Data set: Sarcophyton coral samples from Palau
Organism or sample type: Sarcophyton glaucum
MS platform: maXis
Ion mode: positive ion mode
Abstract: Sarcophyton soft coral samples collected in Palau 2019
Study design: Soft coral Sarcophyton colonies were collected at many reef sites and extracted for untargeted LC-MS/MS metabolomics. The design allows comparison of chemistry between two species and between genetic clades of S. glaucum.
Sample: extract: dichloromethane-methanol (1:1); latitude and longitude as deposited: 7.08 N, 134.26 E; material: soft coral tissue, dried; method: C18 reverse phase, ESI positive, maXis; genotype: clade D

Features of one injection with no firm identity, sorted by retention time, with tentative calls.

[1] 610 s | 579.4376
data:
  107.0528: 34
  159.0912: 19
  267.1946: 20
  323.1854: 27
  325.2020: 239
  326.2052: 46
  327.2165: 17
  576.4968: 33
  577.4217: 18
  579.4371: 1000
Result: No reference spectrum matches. Ranked ion formulas (unconfirmed): C33H59N2O6+ 0.20.

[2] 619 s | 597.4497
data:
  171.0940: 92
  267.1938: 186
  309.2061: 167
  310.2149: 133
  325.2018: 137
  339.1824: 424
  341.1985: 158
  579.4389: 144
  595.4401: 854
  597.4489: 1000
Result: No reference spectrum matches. No formula scored well. Precursor loses H2O to 579.4389.

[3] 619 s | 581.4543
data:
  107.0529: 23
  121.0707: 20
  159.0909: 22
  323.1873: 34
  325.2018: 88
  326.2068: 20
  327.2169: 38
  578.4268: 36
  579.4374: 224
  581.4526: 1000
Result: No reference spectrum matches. Ranked ion formulas (unconfirmed): C33H61N2O6+ 0.09.

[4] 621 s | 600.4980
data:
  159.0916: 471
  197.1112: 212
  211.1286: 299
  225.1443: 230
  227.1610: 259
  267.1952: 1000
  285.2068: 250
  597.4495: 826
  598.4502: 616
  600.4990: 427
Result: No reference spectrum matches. No formula scored well.

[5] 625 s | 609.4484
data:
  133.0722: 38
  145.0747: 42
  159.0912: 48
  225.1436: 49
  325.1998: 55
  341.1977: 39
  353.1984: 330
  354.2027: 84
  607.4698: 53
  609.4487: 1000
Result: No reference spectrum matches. No formula scored well.

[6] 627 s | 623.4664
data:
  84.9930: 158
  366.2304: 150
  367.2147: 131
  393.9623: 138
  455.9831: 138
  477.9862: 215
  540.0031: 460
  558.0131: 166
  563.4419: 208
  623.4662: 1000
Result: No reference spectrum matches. No formula scored well.

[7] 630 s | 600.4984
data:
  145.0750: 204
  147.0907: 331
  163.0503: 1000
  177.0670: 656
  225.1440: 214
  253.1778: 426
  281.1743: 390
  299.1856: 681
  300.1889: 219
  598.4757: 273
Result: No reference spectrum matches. No formula scored well.

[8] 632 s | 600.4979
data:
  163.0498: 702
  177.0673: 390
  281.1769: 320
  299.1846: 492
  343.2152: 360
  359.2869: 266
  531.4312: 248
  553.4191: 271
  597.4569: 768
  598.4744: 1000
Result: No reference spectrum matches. No formula scored well.

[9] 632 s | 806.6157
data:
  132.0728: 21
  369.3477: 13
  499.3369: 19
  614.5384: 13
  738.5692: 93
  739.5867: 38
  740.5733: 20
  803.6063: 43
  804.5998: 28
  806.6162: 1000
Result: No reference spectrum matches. No formula scored well.

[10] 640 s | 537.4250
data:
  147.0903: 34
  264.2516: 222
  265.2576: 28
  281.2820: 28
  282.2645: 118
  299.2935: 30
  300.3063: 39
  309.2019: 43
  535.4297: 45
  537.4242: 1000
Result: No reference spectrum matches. No formula scored well.

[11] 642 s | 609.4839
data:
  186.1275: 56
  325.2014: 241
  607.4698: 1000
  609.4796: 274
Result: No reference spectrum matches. Ranked ion formulas (unconfirmed): C35H65N2O6+ 0.08.

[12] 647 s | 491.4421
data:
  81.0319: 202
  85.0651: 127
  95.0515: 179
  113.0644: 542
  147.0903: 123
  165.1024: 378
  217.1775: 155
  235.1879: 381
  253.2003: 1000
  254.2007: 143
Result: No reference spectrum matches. No formula scored well. Fragments with one fitting formula: 165.1024 C9H13N2O+, 85.0651 C5H9O+.

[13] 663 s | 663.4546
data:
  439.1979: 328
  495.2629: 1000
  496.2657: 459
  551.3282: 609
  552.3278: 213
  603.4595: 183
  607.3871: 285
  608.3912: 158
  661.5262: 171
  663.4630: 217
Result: Ion formula C42H64O4P+; adduct and structure open. A better scan would help confirm this.

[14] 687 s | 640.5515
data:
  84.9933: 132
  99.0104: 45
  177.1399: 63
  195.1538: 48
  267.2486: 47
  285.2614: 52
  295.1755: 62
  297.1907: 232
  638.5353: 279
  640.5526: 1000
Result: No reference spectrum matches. No formula scored well.

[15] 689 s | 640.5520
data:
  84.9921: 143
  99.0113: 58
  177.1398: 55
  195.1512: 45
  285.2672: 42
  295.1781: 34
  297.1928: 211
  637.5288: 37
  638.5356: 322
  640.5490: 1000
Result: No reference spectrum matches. No formula scored well.

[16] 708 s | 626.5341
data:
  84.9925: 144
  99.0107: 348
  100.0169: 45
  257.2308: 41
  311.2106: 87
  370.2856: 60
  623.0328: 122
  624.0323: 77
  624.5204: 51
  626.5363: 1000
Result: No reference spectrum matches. No formula scored well.

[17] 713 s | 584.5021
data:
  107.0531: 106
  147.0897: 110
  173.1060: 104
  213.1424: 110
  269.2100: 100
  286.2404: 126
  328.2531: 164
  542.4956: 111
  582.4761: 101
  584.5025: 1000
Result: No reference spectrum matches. No formula scored well.

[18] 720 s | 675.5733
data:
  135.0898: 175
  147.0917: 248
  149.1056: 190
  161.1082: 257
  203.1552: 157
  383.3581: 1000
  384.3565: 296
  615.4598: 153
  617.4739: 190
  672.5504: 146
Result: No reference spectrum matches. No formula scored well.

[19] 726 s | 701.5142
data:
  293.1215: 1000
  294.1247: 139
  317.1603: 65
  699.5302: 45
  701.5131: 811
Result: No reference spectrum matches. Ranked ion formulas (unconfirmed): C38H73N2O7S+ 0.17.

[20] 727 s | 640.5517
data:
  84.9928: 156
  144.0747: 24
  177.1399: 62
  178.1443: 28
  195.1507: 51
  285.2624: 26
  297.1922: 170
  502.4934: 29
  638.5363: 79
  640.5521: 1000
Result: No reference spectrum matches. No formula scored well.

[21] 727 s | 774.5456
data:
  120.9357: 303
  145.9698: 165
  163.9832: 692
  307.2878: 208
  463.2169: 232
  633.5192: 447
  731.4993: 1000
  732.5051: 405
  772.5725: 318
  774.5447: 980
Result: Tentative composition C43H78NNaO7P+. Another ion of the same compound would help confirm this.

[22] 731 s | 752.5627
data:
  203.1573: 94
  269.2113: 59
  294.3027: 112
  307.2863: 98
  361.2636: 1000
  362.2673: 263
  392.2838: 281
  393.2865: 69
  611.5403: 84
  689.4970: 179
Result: Tentative composition C43H79NO7P+. A better scan would help confirm this.

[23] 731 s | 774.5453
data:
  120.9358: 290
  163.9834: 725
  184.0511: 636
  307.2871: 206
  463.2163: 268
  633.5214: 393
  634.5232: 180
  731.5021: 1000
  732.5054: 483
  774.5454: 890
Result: Tentative composition C43H78NNaO7P+. Another ion of the same compound would help confirm this.

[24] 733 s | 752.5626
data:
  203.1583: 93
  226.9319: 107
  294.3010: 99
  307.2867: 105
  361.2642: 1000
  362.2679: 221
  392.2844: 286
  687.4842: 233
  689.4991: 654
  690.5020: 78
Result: Tentative composition C43H79NO7P+. A better scan would help confirm this.

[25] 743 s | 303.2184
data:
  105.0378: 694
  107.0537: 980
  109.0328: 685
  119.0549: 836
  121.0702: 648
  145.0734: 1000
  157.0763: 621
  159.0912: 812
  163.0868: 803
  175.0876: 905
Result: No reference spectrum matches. No formula scored well. Fragments with one fitting formula: 157.0763 C10H9N2+.

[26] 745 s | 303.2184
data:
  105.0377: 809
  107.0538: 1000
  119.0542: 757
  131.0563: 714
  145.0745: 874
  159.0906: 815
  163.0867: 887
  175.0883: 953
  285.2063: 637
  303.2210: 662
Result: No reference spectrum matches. No formula scored well. Precursor loses H2O to 285.2063.

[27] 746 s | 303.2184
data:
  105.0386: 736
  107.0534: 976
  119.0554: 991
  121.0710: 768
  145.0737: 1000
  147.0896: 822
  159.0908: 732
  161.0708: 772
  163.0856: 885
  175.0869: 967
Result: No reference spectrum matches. No formula scored well.

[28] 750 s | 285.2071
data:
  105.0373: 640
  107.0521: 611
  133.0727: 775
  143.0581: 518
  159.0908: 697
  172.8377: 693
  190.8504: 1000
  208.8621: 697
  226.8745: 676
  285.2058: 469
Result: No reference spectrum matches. No formula scored well.
